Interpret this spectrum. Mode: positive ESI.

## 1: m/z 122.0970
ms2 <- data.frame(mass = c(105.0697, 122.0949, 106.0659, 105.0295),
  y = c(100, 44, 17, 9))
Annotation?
Likely Phenethylamine, NCCc1ccccc1 (C8H11N, [M+H]+). Likely class: Benzene and substituted derivatives. A better scan would help confirm this. tR 47 s.
Chance of each structure for C8H11N [M+H]+: Phenethylamine, NCCc1ccccc1 87% | none of these 13%

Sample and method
Source: Homo sapiens
Acquired on: maXis
Preparation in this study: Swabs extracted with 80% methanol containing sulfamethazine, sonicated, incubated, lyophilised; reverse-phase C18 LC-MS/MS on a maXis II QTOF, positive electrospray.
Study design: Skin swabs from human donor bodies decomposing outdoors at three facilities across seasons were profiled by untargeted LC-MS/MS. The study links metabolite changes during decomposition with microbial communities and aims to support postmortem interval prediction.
Sample metadata: clinical group: deceased; method: reverse phase C18, positive ESI, maXis II; material: skin swab; treatment: decomposition of donor body outdoors; extract: 80% methanol
Dataset: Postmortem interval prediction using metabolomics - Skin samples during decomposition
